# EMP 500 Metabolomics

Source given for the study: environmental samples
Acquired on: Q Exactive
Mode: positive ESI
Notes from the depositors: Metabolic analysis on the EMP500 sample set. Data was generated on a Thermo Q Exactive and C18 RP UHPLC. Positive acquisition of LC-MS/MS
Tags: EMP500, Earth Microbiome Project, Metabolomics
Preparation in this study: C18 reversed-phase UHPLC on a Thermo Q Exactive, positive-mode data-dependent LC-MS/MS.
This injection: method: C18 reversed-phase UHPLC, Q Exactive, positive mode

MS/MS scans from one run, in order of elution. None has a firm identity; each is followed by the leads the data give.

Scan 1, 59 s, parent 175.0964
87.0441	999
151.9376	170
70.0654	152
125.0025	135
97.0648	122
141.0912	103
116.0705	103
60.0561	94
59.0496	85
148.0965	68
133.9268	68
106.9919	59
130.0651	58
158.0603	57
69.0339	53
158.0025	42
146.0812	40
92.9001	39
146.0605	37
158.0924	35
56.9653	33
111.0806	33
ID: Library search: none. No confident formula. Fragments with one fitting formula: 141.0912 C8H13O2+, 130.0651 C9H8N+, 116.0705 C5H10NO2+, 87.0441 C4H7O2+, 70.0654 C4H8N+, 69.0339 C4H5O+, 59.0496 C3H7O+.

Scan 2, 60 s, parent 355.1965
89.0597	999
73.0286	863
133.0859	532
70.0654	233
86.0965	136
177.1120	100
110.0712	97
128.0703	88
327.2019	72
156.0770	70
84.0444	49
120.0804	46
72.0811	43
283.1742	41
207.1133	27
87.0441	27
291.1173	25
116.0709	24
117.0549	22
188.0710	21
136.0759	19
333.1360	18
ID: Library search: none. Ranked ion formulas (unconfirmed): C16H27N4O5+ 0.21. Fragments with one fitting formula: 89.0597 C4H9O2+, 86.0965 C5H12N+, 73.0286 C3H5O2+, 70.0654 C4H8N+.

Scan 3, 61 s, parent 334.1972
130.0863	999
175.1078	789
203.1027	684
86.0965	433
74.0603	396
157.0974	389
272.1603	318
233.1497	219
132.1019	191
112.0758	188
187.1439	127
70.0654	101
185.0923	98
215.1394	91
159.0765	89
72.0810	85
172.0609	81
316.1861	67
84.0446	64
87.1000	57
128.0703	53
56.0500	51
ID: Tentatively Thr-Thr-Leu, CC(C)CC(NC(=O)C(NC(=O)C(N)C(C)O)C(C)O)C(=O)O or a related isomer (C14H27N3O6, [M+H]+). Confidence 0.50.
Structure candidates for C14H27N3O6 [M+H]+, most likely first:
- Thr-Thr-Leu, CC(C)CC(NC(=O)C(NC(=O)C(N)C(C)O)C(C)O)C(=O)O 18%
- Thr-Thr-Ile, CCC(C)C(NC(=O)C(NC(=O)C(N)C(C)O)C(C)O)C(=O)O 7%
- not listed 75%
Fragment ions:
- 316.1861: C14H26N3O5+
- 272.1603: C12H22N3O4+
- 233.1497: C10H21N2O4+
- 215.1394: C10H19N2O3+
- 203.1027: C8H15N2O4+
- 187.1439: C9H19N2O2+
- 185.0923: C8H13N2O3+
- 175.1078: C7H15N2O3+
- 172.0609: C7H10NO4+
- 159.0765: C6H11N2O3+
- 157.0974: C7H13N2O2+
- 132.1019: C6H14NO2+
- 130.0863: C6H12NO2+
- 128.0703: C6H10NO2+
- 112.0758: C6H10NO+
- 86.0965: C5H12N+
- 84.0446: C4H6NO+
- 74.0603: C3H8NO+
- 72.0810: C4H10N+
- 70.0654: C4H8N+
- 56.0500: C3H6N+

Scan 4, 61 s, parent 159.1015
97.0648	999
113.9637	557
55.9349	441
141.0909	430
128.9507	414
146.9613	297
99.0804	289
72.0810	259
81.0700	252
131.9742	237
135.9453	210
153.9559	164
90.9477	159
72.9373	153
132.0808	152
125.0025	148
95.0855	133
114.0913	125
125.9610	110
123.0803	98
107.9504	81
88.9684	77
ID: Ion C8H15O3+, likely [M+H]+ of C8H14O3; structure open. Much of the strong signal is not assigned to this ion.

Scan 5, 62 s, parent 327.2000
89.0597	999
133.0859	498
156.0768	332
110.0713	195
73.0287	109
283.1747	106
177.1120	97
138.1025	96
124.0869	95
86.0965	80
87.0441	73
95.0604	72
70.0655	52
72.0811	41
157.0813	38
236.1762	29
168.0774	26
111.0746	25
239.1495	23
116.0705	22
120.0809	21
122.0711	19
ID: Likely heptaethylene glycol, OCCOCCOCCOCCOCCOCCOCCO (C14H30O8, [M+H]+). A better scan would help confirm this. Confidence 0.82.
Structure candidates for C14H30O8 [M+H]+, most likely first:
- heptaethylene glycol, OCCOCCOCCOCCOCCOCCOCCO 82%
- not listed 18%
Fragment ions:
- 283.1747: C12H27O7+
- 177.1120: C8H17O4+ (*CCOCCOCCOCCO)
- 133.0859: C6H13O3+ (*CCOCCOCCO)
- 89.0597: C4H9O2+ (*CCOCCO)
- 87.0441: C4H7O2+
- 73.0287: C3H5O2+

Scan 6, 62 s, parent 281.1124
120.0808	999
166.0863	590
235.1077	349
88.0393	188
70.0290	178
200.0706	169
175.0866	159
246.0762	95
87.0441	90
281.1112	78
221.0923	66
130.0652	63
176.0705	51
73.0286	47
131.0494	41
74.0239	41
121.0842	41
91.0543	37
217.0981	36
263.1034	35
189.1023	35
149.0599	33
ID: Tentatively beta-aspartyl-phenylalanine, NC(CC(=O)NC(Cc1ccccc1)C(=O)O)C(=O)O (C13H16N2O5, [M+H]+). Confidence 0.59.
Structure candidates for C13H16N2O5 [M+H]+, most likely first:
- beta-aspartyl-phenylalanine, NC(CC(=O)NC(Cc1ccccc1)C(=O)O)C(=O)O 59%
- Asp-Phe, NC(CC(=O)O)C(=O)NC(Cc1ccccc1)C(=O)O 5%
- not listed 36%
Fragment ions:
- 281.1112: C13H17N2O5+ precursor
- 246.0762: C13H12NO4+
- 235.1077: C12H15N2O3+
- 221.0923: C11H13N2O3+
- 200.0706: C12H10NO2+
- 176.0705: C10H10NO2+
- 175.0866: C10H11N2O+
- 166.0863: C9H12NO2+
- 131.0494: C9H7O+
- 130.0652: C9H8N+
- 120.0808: C8H10N+
- 88.0393: C3H6NO2+
- 87.0441: C4H7O2+
- 74.0239: C2H4NO2+
- 73.0286: C3H5O2+
- 70.0290: C3H4NO+

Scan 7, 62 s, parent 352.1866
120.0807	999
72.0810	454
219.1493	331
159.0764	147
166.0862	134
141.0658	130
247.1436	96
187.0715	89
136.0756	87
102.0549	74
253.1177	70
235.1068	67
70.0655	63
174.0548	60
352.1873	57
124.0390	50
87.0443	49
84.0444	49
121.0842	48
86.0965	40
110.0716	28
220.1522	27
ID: Tentatively Val-Phe-Ser, CC(C)C(N)C(=O)NC(Cc1ccccc1)C(=O)NC(CO)C(=O)O or a related isomer (C17H25N3O5, [M+H]+). Confidence 0.65.
Structure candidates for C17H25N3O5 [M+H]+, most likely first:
- Val-Phe-Ser, CC(C)C(N)C(=O)NC(Cc1ccccc1)C(=O)NC(CO)C(=O)O 65%
- not listed 35%
Fragment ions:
- 352.1873: C17H26N3O5+ precursor
- 253.1177: C12H17N2O4+
- 247.1436: C14H19N2O2+
- 235.1068: C12H15N2O3+
- 219.1493: C13H19N2O+
- 187.0715: C7H11N2O4+
- 174.0548: C10H8NO2+
- 166.0862: C9H12NO2+
- 159.0764: C6H11N2O3+
- 141.0658: C6H9N2O2+
- 136.0756: C8H10NO+
- 124.0390: C6H6NO2+
- 120.0807: C8H10N+
- 102.0549: C4H8NO2+
- 87.0443: C4H7O2+
- 84.0444: C4H6NO+
- 72.0810: C4H10N+
- 70.0655: C4H8N+

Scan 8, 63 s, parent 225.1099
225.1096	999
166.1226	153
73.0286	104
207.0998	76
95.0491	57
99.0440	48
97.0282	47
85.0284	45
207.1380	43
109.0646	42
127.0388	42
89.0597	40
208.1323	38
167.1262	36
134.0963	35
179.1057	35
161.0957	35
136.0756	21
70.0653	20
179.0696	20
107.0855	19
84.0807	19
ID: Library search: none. No confident formula. Precursor loses H2O to 207.0998, CH2O2 to 179.1057. Fragments with one fitting formula: 134.0963 C9H12N+, 89.0597 C4H9O2+, 85.0284 C4H5O2+, 84.0807 C5H10N+, 73.0286 C3H5O2+, 70.0653 C4H8N+.

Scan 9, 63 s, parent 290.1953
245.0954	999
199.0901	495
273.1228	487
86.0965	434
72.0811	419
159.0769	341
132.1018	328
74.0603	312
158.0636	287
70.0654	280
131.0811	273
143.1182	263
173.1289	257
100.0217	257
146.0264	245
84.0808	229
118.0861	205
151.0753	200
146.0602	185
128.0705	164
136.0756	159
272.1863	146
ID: Best ion formula, uncertain: C14H28NO5+. A better scan would help confirm this. Much of the strong signal is not assigned to this ion.

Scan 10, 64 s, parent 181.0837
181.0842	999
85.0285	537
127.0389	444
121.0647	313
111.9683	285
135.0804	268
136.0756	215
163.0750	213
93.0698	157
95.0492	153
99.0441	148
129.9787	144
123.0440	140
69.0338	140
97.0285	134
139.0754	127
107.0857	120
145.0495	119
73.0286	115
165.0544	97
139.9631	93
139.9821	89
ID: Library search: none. No confident formula. Fragments with one fitting formula: 85.0285 C4H5O2+, 73.0286 C3H5O2+, 69.0338 C4H5O+.

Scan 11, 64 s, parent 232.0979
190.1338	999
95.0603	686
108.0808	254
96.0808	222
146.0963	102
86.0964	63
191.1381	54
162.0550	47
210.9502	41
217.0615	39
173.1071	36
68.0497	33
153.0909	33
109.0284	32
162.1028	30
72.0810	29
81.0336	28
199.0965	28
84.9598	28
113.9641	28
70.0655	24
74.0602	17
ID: The ion is C13H14NO3+. A better scan would help confirm this. Much of the strong signal is not assigned to this ion.

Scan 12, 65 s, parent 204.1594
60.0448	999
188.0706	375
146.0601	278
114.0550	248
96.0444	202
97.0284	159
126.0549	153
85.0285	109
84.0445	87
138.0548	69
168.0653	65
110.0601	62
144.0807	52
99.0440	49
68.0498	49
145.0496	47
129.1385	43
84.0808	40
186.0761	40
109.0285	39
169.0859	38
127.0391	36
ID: Best ion formula, uncertain: C10H22NO3+. Confidence 0.77.
Structure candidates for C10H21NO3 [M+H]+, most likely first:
- CCCCCC(C)NC(CO)C(=O)O 20%
- not listed 80%
Fragment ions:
- 110.0601: C6H8NO+
- 99.0440: C5H7O2+
- 97.0284: C5H5O2+
- 96.0444: C5H6NO+
- 85.0285: C4H5O2+
- 84.0808: C5H10N+
- 84.0445: C4H6NO+
- 68.0498: C4H6N+
- 60.0448: C2H6NO+

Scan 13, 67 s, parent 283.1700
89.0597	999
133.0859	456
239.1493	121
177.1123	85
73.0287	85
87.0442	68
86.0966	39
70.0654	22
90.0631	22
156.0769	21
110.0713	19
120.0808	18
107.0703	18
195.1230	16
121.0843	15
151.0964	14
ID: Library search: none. No confident formula. Fragments with one fitting formula: 89.0597 C4H9O2+, 87.0442 C4H7O2+, 73.0287 C3H5O2+.

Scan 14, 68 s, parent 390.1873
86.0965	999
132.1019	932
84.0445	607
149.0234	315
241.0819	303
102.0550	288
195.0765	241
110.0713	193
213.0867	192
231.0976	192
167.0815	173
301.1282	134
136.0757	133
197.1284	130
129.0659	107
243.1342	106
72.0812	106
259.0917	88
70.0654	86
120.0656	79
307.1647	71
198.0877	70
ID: Tentatively Glu-Glu-Leu, CC(C)CC(NC(=O)C(CCC(=O)O)NC(=O)C(N)CCC(=O)O)C(=O)O or a related isomer (C16H27N3O8, [M+H]+). Likely class: Polypeptides. Confidence 0.52.
Structure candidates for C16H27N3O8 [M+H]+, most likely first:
- Glu-Glu-Leu, CC(C)CC(NC(=O)C(CCC(=O)O)NC(=O)C(N)CCC(=O)O)C(=O)O 34%
- Glu-Glu-Ile, CCC(C)C(NC(=O)C(CCC(=O)O)NC(=O)C(N)CCC(=O)O)C(=O)O 10%
- not listed 56%
Fragment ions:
- 301.1282: C14H21O7+
- 259.0917: C10H15N2O6+
- 243.1342: C11H19N2O4+
- 241.0819: C10H13N2O5+
- 231.0976: C9H15N2O5+
- 213.0867: C9H13N2O4+
- 198.0877: C8H12N3O3+
- 197.1284: C10H17N2O2+
- 195.0765: C9H11N2O3+
- 167.0815: C8H11N2O2+
- 149.0234: C8H5O3+
- 136.0757: C8H10NO+
- 132.1019: C6H14NO2+
- 129.0659: C5H9N2O2+
- 120.0656: C4H10NO3+
- 110.0713: C5H8N3+
- 102.0550: C4H8NO2+
- 86.0965: C5H12N+
- 84.0445: C4H6NO+
- 72.0812: C4H10N+
- 70.0654: C4H8N+

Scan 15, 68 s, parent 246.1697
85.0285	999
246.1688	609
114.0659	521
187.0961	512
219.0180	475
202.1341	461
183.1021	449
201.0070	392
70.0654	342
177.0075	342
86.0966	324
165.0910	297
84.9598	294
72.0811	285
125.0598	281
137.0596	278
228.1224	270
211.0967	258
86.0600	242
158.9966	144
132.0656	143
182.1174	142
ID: Best ion formula, uncertain: C12H24NO4+. Confidence 0.86.
Fragment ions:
- 246.1688: C12H24NO4+ precursor
- 187.0961: C9H15O4+
- 183.1021: C10H15O3+
- 182.1174: C10H16NO2+
- 165.0910: C10H13O2+
- 132.0656: C5H10NO3+
- 125.0598: C7H9O2+
- 86.0966: C5H12N+
- 86.0600: C4H8NO+
- 85.0285: C4H5O2+
- 72.0811: C4H10N+
- 70.0654: C4H8N+

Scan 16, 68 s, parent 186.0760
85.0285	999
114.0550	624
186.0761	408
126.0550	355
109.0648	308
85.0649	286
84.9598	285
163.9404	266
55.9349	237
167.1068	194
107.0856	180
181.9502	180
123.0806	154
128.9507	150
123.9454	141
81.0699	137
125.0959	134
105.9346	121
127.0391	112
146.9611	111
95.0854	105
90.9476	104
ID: Best ion formula, uncertain: C8H12NO4+. Confidence 0.81.
Fragment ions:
- 186.0761: C8H12NO4+ precursor
- 127.0391: C6H7O3+
- 126.0550: C6H8NO2+
- 114.0550: C5H8NO2+
- 109.0648: C7H9O+
- 95.0854: C7H11+
- 85.0649: C5H9O+
- 85.0285: C4H5O2+
- 81.0699: C6H9+

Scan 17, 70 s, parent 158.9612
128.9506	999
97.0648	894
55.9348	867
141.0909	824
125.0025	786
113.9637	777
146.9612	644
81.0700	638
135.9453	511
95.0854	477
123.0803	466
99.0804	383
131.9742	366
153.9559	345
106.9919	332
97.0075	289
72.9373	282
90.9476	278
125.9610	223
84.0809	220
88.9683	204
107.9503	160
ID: Reads as inorganic or metal-containing ion. Confidence 0.80.

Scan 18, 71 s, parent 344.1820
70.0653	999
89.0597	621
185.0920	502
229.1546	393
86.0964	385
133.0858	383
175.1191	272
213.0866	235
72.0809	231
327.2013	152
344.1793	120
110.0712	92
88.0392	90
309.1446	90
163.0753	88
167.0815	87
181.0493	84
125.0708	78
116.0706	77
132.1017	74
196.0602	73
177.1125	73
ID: Tentatively Asp-Pro-Ile, CCC(C)C(NC(=O)C1CCCN1C(=O)C(N)CC(=O)O)C(=O)O or a related isomer (C15H25N3O6, [M+H]+). Confidence 0.52.
Structure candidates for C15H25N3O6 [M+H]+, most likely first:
- Asp-Pro-Ile, CCC(C)C(NC(=O)C1CCCN1C(=O)C(N)CC(=O)O)C(=O)O 23%
- Asp-Pro-Leu, CC(C)CC(NC(=O)C1CCCN1C(=O)C(N)CC(=O)O)C(=O)O 16%
- not listed 61%
Fragment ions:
- 344.1793: C15H26N3O6+ precursor
- 309.1446: C15H21N2O5+
- 229.1546: C11H21N2O3+
- 213.0866: C9H13N2O4+
- 196.0602: C9H10NO4+
- 185.0920: C8H13N2O3+
- 181.0493: C9H9O4+
- 177.1125: C8H17O4+
- 167.0815: C8H11N2O2+
- 163.0753: C10H11O2+
- 133.0858: C6H13O3+
- 132.1017: C6H14NO2+
- 125.0708: C6H9N2O+
- 116.0706: C5H10NO2+
- 110.0712: C5H8N3+
- 89.0597: C4H9O2+
- 88.0392: C3H6NO2+
- 86.0964: C5H12N+
- 72.0809: C4H10N+
- 70.0653: C4H8N+

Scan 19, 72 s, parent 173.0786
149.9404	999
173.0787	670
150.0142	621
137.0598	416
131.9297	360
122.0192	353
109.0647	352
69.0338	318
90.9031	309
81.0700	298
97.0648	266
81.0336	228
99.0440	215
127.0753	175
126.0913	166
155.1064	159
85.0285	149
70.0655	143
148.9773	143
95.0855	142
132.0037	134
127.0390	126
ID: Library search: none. No confident formula. Fragments with one fitting formula: 70.0655 C4H8N+.

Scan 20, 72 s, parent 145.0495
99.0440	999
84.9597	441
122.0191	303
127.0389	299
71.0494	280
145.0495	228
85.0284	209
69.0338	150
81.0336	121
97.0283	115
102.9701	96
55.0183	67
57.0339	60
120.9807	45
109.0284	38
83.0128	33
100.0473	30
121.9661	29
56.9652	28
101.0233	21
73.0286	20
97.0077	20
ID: Best ion formula, uncertain: C6H9O4+. Confidence 0.88.
Fragment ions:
- 145.0495: C6H9O4+ precursor
- 127.0389: C6H7O3+
- 99.0440: C5H7O2+
- 97.0283: C5H5O2+
- 85.0284: C4H5O2+
- 81.0336: C5H5O+
- 71.0494: C4H7O+
- 69.0338: C4H5O+
- 57.0339: C3H5O+
- 55.0183: C3H3O+

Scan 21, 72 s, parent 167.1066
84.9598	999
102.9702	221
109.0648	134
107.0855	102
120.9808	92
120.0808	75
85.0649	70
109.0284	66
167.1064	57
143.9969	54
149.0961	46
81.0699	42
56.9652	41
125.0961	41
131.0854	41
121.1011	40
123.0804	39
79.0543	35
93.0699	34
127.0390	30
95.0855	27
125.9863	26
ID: Ion C10H15O2+, likely [M+H]+ of C10H14O2; structure open. Much of the strong signal is not assigned to this ion.

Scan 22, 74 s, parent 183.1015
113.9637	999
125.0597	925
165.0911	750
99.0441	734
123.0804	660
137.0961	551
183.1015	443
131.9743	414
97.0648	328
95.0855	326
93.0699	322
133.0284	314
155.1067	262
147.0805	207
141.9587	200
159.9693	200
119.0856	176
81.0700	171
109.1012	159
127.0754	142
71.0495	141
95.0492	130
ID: Ion C10H15O3+, likely [M+H]+ of C10H14O3; structure open. Confidence 0.84.
Fragment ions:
- 183.1015: C10H15O3+ precursor
- 165.0911: C10H13O2+
- 155.1067: C9H15O2+
- 147.0805: C10H11O+
- 137.0961: C9H13O+
- 127.0754: C7H11O2+
- 125.0597: C7H9O2+
- 123.0804: C8H11O+
- 119.0856: C9H11+
- 109.1012: C8H13+
- 99.0441: C5H7O2+
- 97.0648: C6H9O+
- 95.0855: C7H11+
- 95.0492: C6H7O+
- 93.0699: C7H9+
- 81.0700: C6H9+
- 71.0495: C4H7O+
